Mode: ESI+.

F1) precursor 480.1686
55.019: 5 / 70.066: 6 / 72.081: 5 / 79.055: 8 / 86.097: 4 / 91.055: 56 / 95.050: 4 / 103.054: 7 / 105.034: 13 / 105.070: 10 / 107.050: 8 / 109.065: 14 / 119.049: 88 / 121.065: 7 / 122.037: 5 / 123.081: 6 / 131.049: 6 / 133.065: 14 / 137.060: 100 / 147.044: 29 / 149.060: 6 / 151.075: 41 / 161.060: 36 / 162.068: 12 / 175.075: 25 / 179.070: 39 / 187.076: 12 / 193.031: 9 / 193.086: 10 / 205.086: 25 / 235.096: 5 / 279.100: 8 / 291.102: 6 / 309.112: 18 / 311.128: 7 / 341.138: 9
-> Ion formula probably C23H30NO8S+. CE 27.5.
Peak formulas, by exact mass: 311.128 = C19H19O4+; 309.112 = C19H17O4+; 235.096 = C13H15O4+; 205.086 = C12H13O3+; 193.086 = C11H13O3+; 187.076 = C12H11O2+; 179.070 = C10H11O3+; 175.075 = C11H11O2+; 162.068 = C10H10O2+•; 161.060 = C10H9O2+; 151.075 = C9H11O2+; 149.060 = C9H9O2+; 147.044 = C9H7O2+; 137.060 = C8H9O2+; 133.065 = C9H9O+; 131.049 = C9H7O+; 123.081 = C8H11O+; 121.065 = C8H9O+; 119.049 = C8H7O+; 109.065 = C7H9O+; 107.050 = C7H7O+; 105.070 = C8H9+; 105.034 = C7H5O+; 103.054 = C8H7+; 95.050 = C6H7O+; 91.055 = C7H7+; 86.097 = C5H12N+; 79.055 = C6H7+; 72.081 = C4H10N+; 70.066 = C4H8N+; 55.019 = C3H3O+

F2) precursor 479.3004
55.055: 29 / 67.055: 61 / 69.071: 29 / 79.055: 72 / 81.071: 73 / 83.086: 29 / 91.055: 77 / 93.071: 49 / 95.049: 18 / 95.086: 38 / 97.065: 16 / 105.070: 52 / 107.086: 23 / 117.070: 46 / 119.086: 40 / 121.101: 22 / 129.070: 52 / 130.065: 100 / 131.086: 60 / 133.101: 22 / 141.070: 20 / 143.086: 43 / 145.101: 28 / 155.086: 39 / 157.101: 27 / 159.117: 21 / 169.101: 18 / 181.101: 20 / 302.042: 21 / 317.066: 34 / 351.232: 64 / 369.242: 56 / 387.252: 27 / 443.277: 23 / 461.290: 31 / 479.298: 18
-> Composition C27H43O7+; not identified further. CE 27.5.
Peak formulas, by exact mass: 479.298 = C27H43O7+ precursor; 461.290 = C27H41O6+; 351.232 = C24H31O2+; 181.101 = C14H13+; 169.101 = C13H13+; 159.117 = C12H15+; 157.101 = C12H13+; 155.086 = C12H11+; 145.101 = C11H13+; 143.086 = C11H11+; 141.070 = C11H9+; 133.101 = C10H13+; 131.086 = C10H11+; 129.070 = C10H9+; 121.101 = C9H13+; 119.086 = C9H11+; 117.070 = C9H9+; 107.086 = C8H11+; 105.070 = C8H9+; 97.065 = C6H9O+; 95.086 = C7H11+; 95.049 = C6H7O+; 93.071 = C7H9+; 91.055 = C7H7+; 83.086 = C6H11+; 81.071 = C6H9+; 79.055 = C6H7+; 69.071 = C5H9+; 67.055 = C5H7+; 55.055 = C4H7+

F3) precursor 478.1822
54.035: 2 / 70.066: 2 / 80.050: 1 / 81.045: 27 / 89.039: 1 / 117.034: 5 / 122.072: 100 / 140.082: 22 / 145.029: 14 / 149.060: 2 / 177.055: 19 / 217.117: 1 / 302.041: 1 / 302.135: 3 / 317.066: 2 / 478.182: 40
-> Candidate ion formulas, none certain: C22H28N3O9+ (78% of fragment height). The first would be C22H27N3O9 as [M+H]+. Under C22H28N3O9+: fragment formulas: 177.055 C10H9O3+, 145.029 C9H5O2+, 140.082 C6H10N3O+, 122.072 C6H8N3+, 117.034 C8H5O+, 81.045 C4H5N2+. CE 27.5.

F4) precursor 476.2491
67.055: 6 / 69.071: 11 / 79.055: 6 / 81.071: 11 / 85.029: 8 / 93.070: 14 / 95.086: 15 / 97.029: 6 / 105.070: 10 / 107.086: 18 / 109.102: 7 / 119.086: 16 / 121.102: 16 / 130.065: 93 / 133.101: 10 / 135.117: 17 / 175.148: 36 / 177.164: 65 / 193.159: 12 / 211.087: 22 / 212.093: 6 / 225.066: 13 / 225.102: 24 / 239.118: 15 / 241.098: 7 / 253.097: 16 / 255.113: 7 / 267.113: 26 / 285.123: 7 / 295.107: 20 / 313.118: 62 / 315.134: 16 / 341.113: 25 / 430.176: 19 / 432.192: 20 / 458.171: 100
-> Low-mass fragments fit 135.117 C10H15+, 133.101 C10H13+, 130.065 C9H8N+, 121.102 C9H13+, 119.086 C9H11+, 109.102 C8H13+, 107.086 C8H11+, 105.070 C8H9+, 95.086 C7H11+, 93.070 C7H9+, 85.029 C4H5O2+. Commonly read as 130.065 (indole methylene), though other structures fit. CE 27.5.

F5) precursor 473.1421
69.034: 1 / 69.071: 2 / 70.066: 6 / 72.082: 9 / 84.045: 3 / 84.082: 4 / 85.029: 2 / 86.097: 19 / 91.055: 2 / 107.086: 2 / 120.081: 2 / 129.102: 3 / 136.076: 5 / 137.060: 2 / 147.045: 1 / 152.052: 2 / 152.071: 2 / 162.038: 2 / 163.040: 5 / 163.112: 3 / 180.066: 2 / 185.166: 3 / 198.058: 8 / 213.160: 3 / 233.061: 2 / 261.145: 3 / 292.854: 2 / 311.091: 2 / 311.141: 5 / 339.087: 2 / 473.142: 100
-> Precursor loses C6H10O5 to 311.091. Low-mass fragments fit 163.112 C11H15O+, 152.071 C8H10NO2+, 137.060 C8H9O2+, 136.076 C8H10NO+, 129.102 C6H13N2O+, 120.081 C8H10N+, 107.086 C8H11+, 86.097 C5H12N+, 85.029 C4H5O2+, 69.034 C4H5O+. Commonly read as 136.076 (tyrosine immonium), 86.097 (leucine or isoleucine immonium), though other structures fit. CE 27.5.

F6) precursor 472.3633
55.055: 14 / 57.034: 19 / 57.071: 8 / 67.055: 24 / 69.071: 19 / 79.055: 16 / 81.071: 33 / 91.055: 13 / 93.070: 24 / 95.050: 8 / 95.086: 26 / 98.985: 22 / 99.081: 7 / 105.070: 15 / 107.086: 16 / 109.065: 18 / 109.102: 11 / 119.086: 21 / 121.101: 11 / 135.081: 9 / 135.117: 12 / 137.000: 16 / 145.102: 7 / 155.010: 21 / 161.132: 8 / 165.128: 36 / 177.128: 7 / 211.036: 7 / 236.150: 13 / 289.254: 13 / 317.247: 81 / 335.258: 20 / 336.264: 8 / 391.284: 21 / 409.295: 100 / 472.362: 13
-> Ion formula probably C26H50NO6+. CE 27.5.
Peak formulas, by exact mass: 472.362 = C26H50NO6+ precursor; 409.295 = C24H41O5+; 391.284 = C24H39O4+; 236.150 = C10H22NO5+; 177.128 = C12H17O+; 165.128 = C11H17O+; 161.132 = C12H17+; 145.102 = C11H13+; 135.117 = C10H15+; 135.081 = C9H11O+; 121.101 = C9H13+; 119.086 = C9H11+; 109.102 = C8H13+; 109.065 = C7H9O+; 107.086 = C8H11+; 105.070 = C8H9+; 99.081 = C6H11O+; 95.086 = C7H11+; 95.050 = C6H7O+; 93.070 = C7H9+; 91.055 = C7H7+; 81.071 = C6H9+; 79.055 = C6H7+; 69.071 = C5H9+; 67.055 = C5H7+; 57.071 = C4H9+; 57.034 = C3H5O+; 55.055 = C4H7+

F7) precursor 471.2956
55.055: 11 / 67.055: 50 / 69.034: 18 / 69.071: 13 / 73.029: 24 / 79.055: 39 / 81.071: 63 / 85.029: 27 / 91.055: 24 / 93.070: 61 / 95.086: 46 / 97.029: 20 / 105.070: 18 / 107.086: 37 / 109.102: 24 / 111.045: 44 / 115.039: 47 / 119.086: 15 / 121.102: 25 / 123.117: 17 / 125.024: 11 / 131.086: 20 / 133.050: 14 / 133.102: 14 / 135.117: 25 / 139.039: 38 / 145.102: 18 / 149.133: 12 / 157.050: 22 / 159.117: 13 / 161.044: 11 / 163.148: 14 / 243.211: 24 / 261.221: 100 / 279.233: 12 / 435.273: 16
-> Ion formula probably C25H43O8+. CE 27.5.
Peak formulas, by exact mass: 279.233 = C18H31O2+; 261.221 = C18H29O+; 243.211 = C18H27+; 163.148 = C12H19+; 161.044 = C6H9O5+; 159.117 = C12H15+; 157.050 = C7H9O4+; 149.133 = C11H17+; 145.102 = C11H13+; 139.039 = C7H7O3+; 135.117 = C10H15+; 133.102 = C10H13+; 133.050 = C5H9O4+; 131.086 = C10H11+; 125.024 = C6H5O3+; 123.117 = C9H15+; 121.102 = C9H13+; 119.086 = C9H11+; 115.039 = C5H7O3+; 111.045 = C6H7O2+; 109.102 = C8H13+; 107.086 = C8H11+; 105.070 = C8H9+; 97.029 = C5H5O2+; 95.086 = C7H11+; 93.070 = C7H9+; 91.055 = C7H7+; 85.029 = C4H5O2+; 81.071 = C6H9+; 79.055 = C6H7+; 73.029 = C3H5O2+; 69.071 = C5H9+; 69.034 = C4H5O+; 67.055 = C5H7+; 55.055 = C4H7+

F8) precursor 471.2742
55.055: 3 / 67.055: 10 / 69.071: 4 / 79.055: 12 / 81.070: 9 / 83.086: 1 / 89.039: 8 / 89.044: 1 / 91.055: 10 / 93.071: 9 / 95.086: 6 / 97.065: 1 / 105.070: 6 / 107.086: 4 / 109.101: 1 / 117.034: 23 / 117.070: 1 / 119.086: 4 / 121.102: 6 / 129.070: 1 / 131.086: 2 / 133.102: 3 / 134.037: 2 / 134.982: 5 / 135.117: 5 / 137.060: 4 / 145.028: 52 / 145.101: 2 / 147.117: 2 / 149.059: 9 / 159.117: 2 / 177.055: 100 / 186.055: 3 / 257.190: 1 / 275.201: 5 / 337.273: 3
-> C28H39O6+; most likely C28H38O6 as [M+H]+. No structure assigned. CE 27.5.
Peak formulas, by exact mass: 275.201 = C18H27O2+; 177.055 = C10H9O3+; 149.059 = C9H9O2+; 145.028 = C9H5O2+; 137.060 = C8H9O2+; 135.117 = C10H15+; 121.102 = C9H13+; 119.086 = C9H11+; 117.034 = C8H5O+; 107.086 = C8H11+; 105.070 = C8H9+; 95.086 = C7H11+; 93.071 = C7H9+; 91.055 = C7H7+; 89.039 = C7H5+; 81.070 = C6H9+; 79.055 = C6H7+; 69.071 = C5H9+; 67.055 = C5H7+

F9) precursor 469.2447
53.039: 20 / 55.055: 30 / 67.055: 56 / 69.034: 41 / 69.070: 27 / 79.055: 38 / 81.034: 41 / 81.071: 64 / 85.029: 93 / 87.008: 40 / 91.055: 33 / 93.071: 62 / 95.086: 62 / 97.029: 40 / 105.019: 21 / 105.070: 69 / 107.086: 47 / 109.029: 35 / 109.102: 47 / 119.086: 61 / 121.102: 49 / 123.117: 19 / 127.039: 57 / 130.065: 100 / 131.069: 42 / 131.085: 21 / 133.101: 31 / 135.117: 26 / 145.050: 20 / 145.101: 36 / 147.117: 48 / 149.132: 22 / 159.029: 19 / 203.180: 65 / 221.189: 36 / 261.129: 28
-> Composition C24H37O9+; not identified further. CE 27.5.
Peak formulas, by exact mass: 203.180 = C15H23+; 159.029 = C6H7O5+; 149.132 = C11H17+; 147.117 = C11H15+; 145.101 = C11H13+; 145.050 = C6H9O4+; 135.117 = C10H15+; 133.101 = C10H13+; 131.085 = C10H11+; 127.039 = C6H7O3+; 123.117 = C9H15+; 121.102 = C9H13+; 119.086 = C9H11+; 109.102 = C8H13+; 109.029 = C6H5O2+; 107.086 = C8H11+; 105.070 = C8H9+; 105.019 = C3H5O4+; 97.029 = C5H5O2+; 95.086 = C7H11+; 93.071 = C7H9+; 91.055 = C7H7+; 87.008 = C3H3O3+; 85.029 = C4H5O2+; 81.071 = C6H9+; 81.034 = C5H5O+; 79.055 = C6H7+; 69.070 = C5H9+; 69.034 = C4H5O+; 67.055 = C5H7+; 55.055 = C4H7+; 53.039 = C4H5+

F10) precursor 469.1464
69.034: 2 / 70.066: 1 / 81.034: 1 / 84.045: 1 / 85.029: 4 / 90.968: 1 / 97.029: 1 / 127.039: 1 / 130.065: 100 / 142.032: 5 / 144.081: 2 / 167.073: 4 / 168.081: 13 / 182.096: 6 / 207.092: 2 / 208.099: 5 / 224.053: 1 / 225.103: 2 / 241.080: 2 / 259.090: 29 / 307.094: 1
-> Candidate ion formulas, none certain: C21H29N2O6S2+ (82% of fragment height). Low-mass fragments fit 130.065 C9H8N+. Commonly read as 130.065 (indole methylene), though other structures fit. CE 27.5.

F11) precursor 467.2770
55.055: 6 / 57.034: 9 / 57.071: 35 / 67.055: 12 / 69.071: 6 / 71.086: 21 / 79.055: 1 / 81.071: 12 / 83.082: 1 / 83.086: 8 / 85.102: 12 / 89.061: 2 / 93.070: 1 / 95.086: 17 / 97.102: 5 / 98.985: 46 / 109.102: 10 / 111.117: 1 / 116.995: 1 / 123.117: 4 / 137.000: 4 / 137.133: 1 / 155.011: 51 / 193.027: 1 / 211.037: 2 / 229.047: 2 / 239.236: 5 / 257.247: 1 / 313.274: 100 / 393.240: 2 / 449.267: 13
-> Ion formula probably C22H44O8P+. CE 27.5.
Peak formulas, by exact mass: 449.267 = C22H42O7P+; 313.274 = C19H37O3+; 155.011 = C3H8O5P+; 109.102 = C8H13+; 98.985 = H4O4P+; 97.102 = C7H13+; 95.086 = C7H11+; 85.102 = C6H13+; 83.086 = C6H11+; 81.071 = C6H9+; 71.086 = C5H11+; 69.071 = C5H9+; 67.055 = C5H7+; 57.071 = C4H9+; 57.034 = C3H5O+; 55.055 = C4H7+

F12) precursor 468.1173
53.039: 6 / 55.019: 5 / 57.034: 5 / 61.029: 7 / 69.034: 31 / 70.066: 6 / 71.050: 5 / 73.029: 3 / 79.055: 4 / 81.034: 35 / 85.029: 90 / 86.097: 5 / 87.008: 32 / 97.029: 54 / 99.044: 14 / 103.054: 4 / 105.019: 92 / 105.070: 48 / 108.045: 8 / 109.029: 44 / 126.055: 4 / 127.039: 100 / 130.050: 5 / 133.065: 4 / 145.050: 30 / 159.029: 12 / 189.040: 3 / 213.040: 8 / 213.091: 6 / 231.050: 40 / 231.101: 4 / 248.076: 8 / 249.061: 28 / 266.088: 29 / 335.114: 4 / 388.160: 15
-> Ion formula probably C17H26NO12S+. CE 27.5.
Peak formulas, by exact mass: 388.160 = C17H26NO9+; 266.088 = C9H16NO8+; 249.061 = C9H13O8+; 248.076 = C9H14NO7+; 231.050 = C9H11O7+; 213.091 = C14H13O2+; 213.040 = C9H9O6+; 159.029 = C6H7O5+; 145.050 = C6H9O4+; 133.065 = C9H9O+; 127.039 = C6H7O3+; 109.029 = C6H5O2+; 105.070 = C8H9+; 105.019 = C3H5O4+; 99.044 = C5H7O2+; 97.029 = C5H5O2+; 87.008 = C3H3O3+; 85.029 = C4H5O2+; 81.034 = C5H5O+; 79.055 = C6H7+; 71.050 = C4H7O+; 69.034 = C4H5O+; 61.029 = C2H5O2+; 57.034 = C3H5O+; 55.019 = C3H3O+; 53.039 = C4H5+

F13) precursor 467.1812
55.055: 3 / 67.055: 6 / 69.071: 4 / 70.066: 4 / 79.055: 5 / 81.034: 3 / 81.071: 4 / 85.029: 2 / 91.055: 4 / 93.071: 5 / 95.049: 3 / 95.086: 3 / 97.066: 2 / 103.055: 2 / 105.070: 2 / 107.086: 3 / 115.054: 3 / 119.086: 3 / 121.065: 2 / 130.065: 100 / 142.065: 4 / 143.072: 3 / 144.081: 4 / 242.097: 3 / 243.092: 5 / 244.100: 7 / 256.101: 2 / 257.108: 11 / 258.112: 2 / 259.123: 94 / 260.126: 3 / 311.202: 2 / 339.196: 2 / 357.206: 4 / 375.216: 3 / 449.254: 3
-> Candidate ion formulas, none certain: C25H27N2O7+ (75% of fragment height). The first would be C25H26N2O7 as [M+H]+. Under C25H27N2O7+: peaks explained: 259.123 C18H15N2+, 257.108 C18H13N2+, 243.092 C17H11N2+, 142.065 C10H8N+, 130.065 C9H8N+, 93.071 C7H9+, 91.055 C7H7+, 81.071 C6H9+, 79.055 C6H7+, 69.071 C5H9+, 67.055 C5H7+. CE 27.5.

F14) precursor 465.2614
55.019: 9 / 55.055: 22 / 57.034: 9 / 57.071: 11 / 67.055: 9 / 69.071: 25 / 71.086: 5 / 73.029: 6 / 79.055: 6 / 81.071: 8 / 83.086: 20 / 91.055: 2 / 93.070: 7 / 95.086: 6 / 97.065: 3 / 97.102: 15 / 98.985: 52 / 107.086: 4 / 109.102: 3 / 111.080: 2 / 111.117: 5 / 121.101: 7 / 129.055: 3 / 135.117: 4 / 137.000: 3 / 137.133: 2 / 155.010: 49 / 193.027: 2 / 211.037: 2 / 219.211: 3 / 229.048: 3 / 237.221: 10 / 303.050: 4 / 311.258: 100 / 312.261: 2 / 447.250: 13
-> Tentatively the lipid LPG 16:1 (C22H43O9P, [M+H-H2O]+). CE 27.5.
Peak formulas, by exact mass: 311.258 = C19H35O3+; 237.221 = C16H29O+; 155.010 = C3H8O5P+; 121.101 = C9H13+; 111.117 = C8H15+; 107.086 = C8H11+; 98.985 = H4O4P+; 97.102 = C7H13+; 95.086 = C7H11+; 93.070 = C7H9+; 83.086 = C6H11+; 81.071 = C6H9+; 79.055 = C6H7+; 73.029 = C3H5O2+; 71.086 = C5H11+; 69.071 = C5H9+; 67.055 = C5H7+; 57.071 = C4H9+; 57.034 = C3H5O+; 55.055 = C4H7+; 55.019 = C3H3O+

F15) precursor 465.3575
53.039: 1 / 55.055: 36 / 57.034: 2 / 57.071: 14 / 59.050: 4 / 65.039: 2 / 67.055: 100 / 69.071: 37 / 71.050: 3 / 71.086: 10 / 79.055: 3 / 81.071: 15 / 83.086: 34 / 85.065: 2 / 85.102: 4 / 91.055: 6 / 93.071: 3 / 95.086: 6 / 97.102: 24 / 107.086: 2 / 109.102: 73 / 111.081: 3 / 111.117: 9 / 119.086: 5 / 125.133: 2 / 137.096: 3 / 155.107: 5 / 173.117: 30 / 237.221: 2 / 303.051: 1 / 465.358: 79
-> Ion formula probably C28H49O5+. CE 27.5.
Peak formulas, by exact mass: 465.358 = C28H49O5+ precursor; 173.117 = C9H17O3+; 155.107 = C9H15O2+; 119.086 = C9H11+; 111.117 = C8H15+; 109.102 = C8H13+; 97.102 = C7H13+; 95.086 = C7H11+; 91.055 = C7H7+; 83.086 = C6H11+; 81.071 = C6H9+; 71.086 = C5H11+; 69.071 = C5H9+; 67.055 = C5H7+; 59.050 = C3H7O+; 57.071 = C4H9+; 55.055 = C4H7+

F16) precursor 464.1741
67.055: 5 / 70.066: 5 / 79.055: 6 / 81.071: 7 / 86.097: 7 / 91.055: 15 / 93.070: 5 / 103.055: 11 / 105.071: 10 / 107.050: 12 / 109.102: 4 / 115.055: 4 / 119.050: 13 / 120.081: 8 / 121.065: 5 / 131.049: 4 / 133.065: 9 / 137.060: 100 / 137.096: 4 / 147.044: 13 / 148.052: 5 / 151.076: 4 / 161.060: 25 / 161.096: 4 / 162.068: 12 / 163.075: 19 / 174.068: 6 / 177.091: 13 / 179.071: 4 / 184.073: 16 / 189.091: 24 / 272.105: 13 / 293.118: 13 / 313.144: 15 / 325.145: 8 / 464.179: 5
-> Candidate ion formulas, none certain: C23H30NO7S+ (100% of fragment height). The first would be C23H29NO7S as [M+H]+. Under C23H30NO7S+: main product ions: 325.145 C20H21O4+, 313.144 C19H21O4+, 293.118 C19H17O3+, 189.091 C12H13O2+, 179.071 C10H11O3+, 177.091 C11H13O2+, 163.075 C10H11O2+, 161.096 C11H13O+, 161.060 C10H9O2+, 151.076 C9H11O2+, 147.044 C9H7O2+, 137.060 C8H9O2+, 133.065 C9H9O+, 131.049 C9H7O+, 121.065 C8H9O+, 120.081 C8H10N+, 119.050 C8H7O+, 115.055 C9H7+, 109.102 C8H13+, 107.050 C7H7O+, 105.071 C8H9+, 103.055 C8H7+, 93.070 C7H9+, 91.055 C7H7+, 86.097 C5H12N+, 81.071 C6H9+, 79.055 C6H7+, 70.066 C4H8N+, 67.055 C5H7+. CE 27.5.

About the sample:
Study organism: Raphanus sativus
Instrument: Q Exactive
Dataset: Reference metabolome of Raphanus sativus, several tissues, redundant spectra removed
